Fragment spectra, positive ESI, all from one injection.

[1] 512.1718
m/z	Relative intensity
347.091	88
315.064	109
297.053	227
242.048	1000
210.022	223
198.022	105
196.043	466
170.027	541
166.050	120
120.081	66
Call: Best ion formula, uncertain: C21H31NNaO12+. This ion alone may not settle the call. Eluted at 0.5 min.

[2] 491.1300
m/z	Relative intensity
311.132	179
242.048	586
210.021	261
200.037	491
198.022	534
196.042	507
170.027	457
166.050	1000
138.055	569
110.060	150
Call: Formula candidates: C23H27N2O6S2+ (100% of fragment height). Eluted at 0.6 min.

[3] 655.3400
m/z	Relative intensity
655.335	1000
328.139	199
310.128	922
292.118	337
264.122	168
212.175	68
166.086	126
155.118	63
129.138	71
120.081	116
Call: Fragments with one fitting formula: 129.138 C7H17N2+, 120.081 C8H10N+. Eluted at 0.6 min.

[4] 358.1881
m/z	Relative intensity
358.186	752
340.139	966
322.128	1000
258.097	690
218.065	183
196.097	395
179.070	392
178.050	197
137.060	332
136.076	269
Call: Fragments with one fitting formula: 136.076 C8H10NO+. Commonly read as 136.076 (tyrosine immonium), though other structures fit. Eluted at 0.6 min.

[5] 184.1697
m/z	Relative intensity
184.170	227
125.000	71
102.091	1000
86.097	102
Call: Best ion formula, uncertain: C11H22NO+. (p = 0.76). Eluted at 0.7 min.
Assigned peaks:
m/z 184.170 C11H22NO+ precursor
m/z 102.091 C5H12NO+ (C6H10 lost)
m/z 86.097 C5H12N+ (C6H10O lost)

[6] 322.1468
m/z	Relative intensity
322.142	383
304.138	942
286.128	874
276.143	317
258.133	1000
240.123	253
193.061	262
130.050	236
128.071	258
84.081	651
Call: Fragments with one fitting formula: 130.050 C5H8NO3+, 84.081 C5H10N+. Commonly read as 84.081 (lysine or pipecolate immonium), though other structures fit. Eluted at 0.7 min.

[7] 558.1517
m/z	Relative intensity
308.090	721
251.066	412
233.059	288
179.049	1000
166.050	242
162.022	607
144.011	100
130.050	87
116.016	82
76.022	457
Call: Best ion formula, uncertain: C21H28N5O11S+. (p = 0.56). Eluted at 0.7 min.
Assigned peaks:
m/z 251.066 C11H11N2O5+
m/z 166.050 C8H8NO3+
m/z 162.022 C5H8NO3S+
m/z 144.011 C5H6NO2S+
m/z 130.050 C5H8NO3+
m/z 116.016 C4H6NOS+
m/z 76.022 C2H6NS+

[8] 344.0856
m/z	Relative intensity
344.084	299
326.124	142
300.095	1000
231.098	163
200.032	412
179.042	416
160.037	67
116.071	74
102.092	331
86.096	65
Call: Best ion formula, uncertain: C14H15N3NaO6+. This ion alone may not settle the call. (p = 0.72). Eluted at 0.8 min.
Assigned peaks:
m/z 344.084 C14H15N3NaO6+ precursor
m/z 300.095 C13H15N3NaO4+ (CO2 lost)
m/z 200.032 C9H7NNaO3+
m/z 179.042 C6H8N2NaO3+
m/z 160.037 C7H7NNaO2+
m/z 116.071 C5H10NO2+

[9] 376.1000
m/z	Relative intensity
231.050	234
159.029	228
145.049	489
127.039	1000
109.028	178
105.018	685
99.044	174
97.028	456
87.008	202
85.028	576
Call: Fragments with one fitting formula: 105.018 C3H5O4+, 87.008 C3H3O3+, 85.028 C4H5O2+. Formula candidates: C16H19NNaO8+ (93% of fragment height); C11H23NO11P+ (93% of fragment height); C13H18N3O10+ (93% of fragment height). Eluted at 0.8 min.

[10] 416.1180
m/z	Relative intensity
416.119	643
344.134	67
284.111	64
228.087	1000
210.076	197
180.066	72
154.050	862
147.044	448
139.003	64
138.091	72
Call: Best ion formula, uncertain: C17H22NO11+. (p = 0.63). Eluted at 0.9 min.
Assigned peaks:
m/z 416.119 C17H22NO11+ precursor
m/z 344.134 C15H22NO8+ (C2O3 lost)
m/z 284.111 C13H18NO6+
m/z 228.087 C10H14NO5+
m/z 210.076 C10H12NO4+
m/z 180.066 C9H10NO3+
m/z 154.050 C7H8NO3+
m/z 147.044 C9H7O2+
m/z 138.091 C8H12NO+

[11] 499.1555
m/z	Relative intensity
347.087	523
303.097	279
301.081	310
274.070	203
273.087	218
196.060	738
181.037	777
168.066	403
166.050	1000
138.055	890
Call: Formula candidates: C21H27N2O12+ (100% of fragment height). Eluted at 0.9 min.

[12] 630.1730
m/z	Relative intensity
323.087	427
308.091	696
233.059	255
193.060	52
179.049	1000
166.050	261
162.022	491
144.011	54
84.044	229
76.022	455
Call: Ion C24H32N5O13S+, likely [M+H]+ of C24H31N5O13S; structure open. (p = 0.87). Eluted at 1.1 min.
Assigned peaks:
m/z 193.060 C9H9N2O3+
m/z 166.050 C8H8NO3+
m/z 162.022 C5H8NO3S+
m/z 144.011 C5H6NO2S+
m/z 84.044 C4H6NO+
m/z 76.022 C2H6NS+

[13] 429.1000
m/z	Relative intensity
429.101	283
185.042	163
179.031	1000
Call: Formula candidates: C14H25N2O9S2+ (90% of fragment height). Eluted at 1.1 min.

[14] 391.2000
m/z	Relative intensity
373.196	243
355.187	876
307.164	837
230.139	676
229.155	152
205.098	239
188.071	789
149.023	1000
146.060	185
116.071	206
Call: Fragments with one fitting formula: 116.071 C5H10NO2+. Eluted at 1.2 min.

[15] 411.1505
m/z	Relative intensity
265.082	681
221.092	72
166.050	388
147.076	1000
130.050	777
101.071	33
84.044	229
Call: Formula candidates: C17H23N4O8+ (92% of fragment height). The first would be C17H22N4O8 as [M+H]+. Assuming C17H23N4O8+: peaks explained: 265.082 C12H13N2O5+, 221.092 C11H13N2O3+, 166.050 C8H8NO3+, 147.076 C5H11N2O3+, 130.050 C5H8NO3+, 84.044 C4H6NO+. Eluted at 1.2 min.

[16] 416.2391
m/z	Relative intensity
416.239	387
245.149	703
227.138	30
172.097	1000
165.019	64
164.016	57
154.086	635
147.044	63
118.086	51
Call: Formula candidates: C19H34N3O7+ (79% of fragment height). The first would be C19H33N3O7 as [M+H]+. Assuming C19H34N3O7+: assigned ions: 245.149 C11H21N2O4+, 172.097 C8H14NO3+, 154.086 C8H12NO2+, 147.044 C9H7O2+, 118.086 C5H12NO2+. Eluted at 1.2 min.

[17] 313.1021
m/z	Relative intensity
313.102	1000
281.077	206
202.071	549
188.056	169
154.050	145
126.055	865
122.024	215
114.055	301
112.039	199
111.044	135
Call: Ion C13H17N2O7+, likely [M+H]+ of C13H16N2O7; structure open. A better scan would help confirm this. (p = 0.77). Eluted at 1.3 min.
Assigned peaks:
m/z 313.102 C13H17N2O7+ precursor
m/z 281.077 C12H13N2O6+ (CH4O lost)
m/z 202.071 C8H12NO5+
m/z 188.056 C7H10NO5+
m/z 154.050 C7H8NO3+
m/z 126.055 C6H8NO2+
m/z 122.024 C6H4NO2+
m/z 114.055 C5H8NO2+
m/z 112.039 C5H6NO2+
m/z 111.044 C6H7O2+
Structure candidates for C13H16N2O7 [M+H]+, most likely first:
CC(O)C(N=CC=C1C=C(C(=O)O)NC(C(=O)O)C1)C(=O)O (35%)
something else (65%)

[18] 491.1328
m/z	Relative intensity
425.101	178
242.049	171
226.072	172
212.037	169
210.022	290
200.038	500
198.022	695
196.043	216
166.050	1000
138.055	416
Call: Fragments with one fitting formula: 138.055 C7H8NO2+. Eluted at 1.3 min.

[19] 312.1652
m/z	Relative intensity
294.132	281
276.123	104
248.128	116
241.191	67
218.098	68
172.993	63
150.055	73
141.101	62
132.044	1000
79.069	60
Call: Best ion formula, uncertain: C12H26NO8+. This spectrum alone may not be enough to confirm it. (p = 0.77). Eluted at 1.3 min.
Assigned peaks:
m/z 150.055 C8H8NO2+

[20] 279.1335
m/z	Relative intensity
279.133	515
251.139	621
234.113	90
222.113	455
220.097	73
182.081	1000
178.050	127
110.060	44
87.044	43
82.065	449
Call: Best ion formula, uncertain: C14H19N2O4+. May be an in-source fragment. (p = 0.62). Eluted at 1.5 min.
Assigned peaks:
m/z 279.133 C14H19N2O4+ precursor
m/z 251.139 C13H19N2O3+ (CO lost)
m/z 234.113 C13H16NO3+ (CH3NO lost)
m/z 222.113 C12H16NO3+ (C2H3NO lost)
m/z 220.097 C12H14NO3+ (C2H5NO lost)
m/z 182.081 C9H12NO3+ (C5H7NO lost)
m/z 178.050 C9H8NO3+
m/z 110.060 C6H8NO+
m/z 87.044 C4H7O2+
m/z 82.065 C5H8N+

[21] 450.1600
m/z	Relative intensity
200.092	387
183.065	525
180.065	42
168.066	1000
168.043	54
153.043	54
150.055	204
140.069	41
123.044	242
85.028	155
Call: Best ion formula, uncertain: C18H28NO12+. (p = 0.51). Eluted at 1.5 min.
Assigned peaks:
m/z 200.092 C9H14NO4+
m/z 183.065 C9H11O4+
m/z 180.065 C9H10NO3+
m/z 168.066 C8H10NO3+
m/z 150.055 C8H8NO2+
m/z 123.044 C7H7O2+
m/z 85.028 C4H5O2+

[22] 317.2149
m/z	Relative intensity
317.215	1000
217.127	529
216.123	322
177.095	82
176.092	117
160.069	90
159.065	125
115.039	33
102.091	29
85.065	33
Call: Best ion formula, uncertain: C16H30NO5+. What was isolated is the M+1 isotope of that ion. Eluted at 1.5 min.

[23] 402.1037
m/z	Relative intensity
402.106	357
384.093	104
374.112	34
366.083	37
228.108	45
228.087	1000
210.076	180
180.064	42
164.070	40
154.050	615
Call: Losses from the precursor: H2O to 384.093. Formula candidates: C16H20NO11+ (84% of fragment height). Assuming C16H20NO11+: main product ions: 384.093 C16H18NO10+, 228.087 C10H14NO5+, 210.076 C10H12NO4+, 164.070 C9H10NO2+, 154.050 C7H8NO3+. Eluted at 1.6 min.

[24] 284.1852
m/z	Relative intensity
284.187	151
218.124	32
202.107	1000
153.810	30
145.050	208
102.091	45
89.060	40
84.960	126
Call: Best ion formula, uncertain: C15H26NO4+. (p = 0.68). Eluted at 1.6 min.
Assigned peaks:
m/z 284.187 C15H26NO4+ precursor
m/z 202.107 C9H16NO4+ (C6H10 lost)
m/z 145.050 C6H9O4+
m/z 102.091 C5H12NO+

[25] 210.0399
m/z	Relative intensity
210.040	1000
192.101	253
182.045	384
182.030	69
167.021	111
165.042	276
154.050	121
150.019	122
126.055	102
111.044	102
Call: Ion C9H8NO5+, likely [M+H]+ of C9H7NO5; structure open. (p = 0.73). Eluted at 1.6 min.
Assigned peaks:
m/z 210.040 C9H8NO5+ precursor
m/z 182.045 C8H8NO4+ (CO lost)
m/z 167.021 C7H5NO4+•
m/z 165.042 C8H7NO3+•
m/z 154.050 C7H8NO3+ (C2O2 lost)
m/z 150.019 C7H4NO3+ (C2H4O2 lost)
m/z 126.055 C6H8NO2+ (C3O3 lost)
m/z 111.044 C6H7O2+ (C3HNO3 lost)

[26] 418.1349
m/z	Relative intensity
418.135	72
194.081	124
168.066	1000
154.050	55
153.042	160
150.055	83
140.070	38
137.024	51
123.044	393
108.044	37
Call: Formula candidates: C17H24NO11+ (93% of fragment height). The first would be C17H20O11 as [M+NH4]+. Assuming C17H24NO11+: assigned ions: 194.081 C10H12NO3+, 168.066 C8H10NO3+, 154.050 C7H8NO3+, 150.055 C8H8NO2+, 137.024 C7H5O3+, 123.044 C7H7O2+. Eluted at 1.6 min.

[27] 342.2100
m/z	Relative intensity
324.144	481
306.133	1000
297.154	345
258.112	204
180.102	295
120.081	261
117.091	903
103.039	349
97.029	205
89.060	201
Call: Fragments with one fitting formula: 120.081 C8H10N+, 103.039 C4H7O3+, 97.029 C5H5O2+, 89.060 C4H9O2+. Commonly read as 120.081 (phenylalanine immonium), 89.060 (polyethylene glycol unit), though other structures fit. Eluted at 1.7 min.

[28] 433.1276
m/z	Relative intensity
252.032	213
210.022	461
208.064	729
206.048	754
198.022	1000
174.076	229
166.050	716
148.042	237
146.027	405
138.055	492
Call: Formula candidates: C17H25N2O9S+ (100% of fragment height). Eluted at 1.7 min.

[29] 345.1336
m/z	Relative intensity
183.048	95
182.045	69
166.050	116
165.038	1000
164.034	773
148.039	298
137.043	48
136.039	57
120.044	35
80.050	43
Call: No annotation. Eluted at 1.8 min.

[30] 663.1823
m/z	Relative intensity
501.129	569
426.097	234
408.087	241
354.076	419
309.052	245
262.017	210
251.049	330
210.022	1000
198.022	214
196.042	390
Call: Best ion formula, uncertain: C25H35N4O15S+. (p = 0.81). Eluted at 1.9 min.
Assigned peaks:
m/z 501.129 C19H25N4O10S+
m/z 210.022 C9H8NO3S+
m/z 198.022 C8H8NO3S+
m/z 196.042 C9H10NO2S+

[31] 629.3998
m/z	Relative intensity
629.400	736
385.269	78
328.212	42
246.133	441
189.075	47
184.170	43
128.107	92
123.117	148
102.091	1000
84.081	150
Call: Best ion formula, uncertain: C32H57N2O10+. (p = 0.60). Eluted at 2.0 min.
Assigned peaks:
m/z 629.400 C32H57N2O10+ precursor
m/z 385.269 C20H37N2O5+
m/z 328.212 C17H30NO5+
m/z 246.133 C11H20NO5+
m/z 189.075 C8H13O5+
m/z 184.170 C11H22NO+
m/z 128.107 C7H14NO+
m/z 123.117 C9H15+
m/z 102.091 C5H12NO+
m/z 84.081 C5H10N+
Structure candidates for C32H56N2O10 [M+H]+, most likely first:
CC1(C)CC(OC(=O)CCC(=O)OCCOC(=O)CCC(=O)OC2CC(C)(C)N(CCO)C(C)(C)C2)CC(C)(C)N1CCO (in silico) (14%)
something else (86%)

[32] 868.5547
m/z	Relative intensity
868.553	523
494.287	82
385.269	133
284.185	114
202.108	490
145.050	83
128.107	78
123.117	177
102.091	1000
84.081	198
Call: Fragments with one fitting formula: 123.117 C9H15+, 84.081 C5H10N+. Commonly read as 84.081 (lysine or pipecolate immonium), though other structures fit. Eluted at 2.1 min.

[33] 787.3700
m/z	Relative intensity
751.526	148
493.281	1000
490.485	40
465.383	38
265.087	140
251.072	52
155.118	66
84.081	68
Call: Fragments with one fitting formula: 155.118 C8H15N2O+, 84.081 C5H10N+. Eluted at 2.2 min.

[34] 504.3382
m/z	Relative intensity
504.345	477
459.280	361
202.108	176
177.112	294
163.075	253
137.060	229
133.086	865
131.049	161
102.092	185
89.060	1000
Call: Best ion formula, uncertain: C22H50NO11+. (p = 0.58). Eluted at 2.3 min.
Assigned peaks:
m/z 459.280 C20H43O11+ (C2H7N lost)
m/z 202.108 C9H16NO4+
m/z 177.112 C8H17O4+
m/z 163.075 C10H11O2+
m/z 137.060 C8H9O2+
m/z 133.086 C6H13O3+
m/z 131.049 C9H7O+
m/z 89.060 C4H9O2+
Structure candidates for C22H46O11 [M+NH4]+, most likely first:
OCCOCCOCCOCCOCCCCOCCOCCOCCOCCOCCO (38%)
something else (62%)

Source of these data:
Sample origin: Zea mays
Mass spectrometer: Q-Exactive
Preparation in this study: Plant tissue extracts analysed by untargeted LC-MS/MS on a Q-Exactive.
Treatment: uninoculated control
Time: time point T4
Material: root
Dataset: Corn Time Laps II
MassIVE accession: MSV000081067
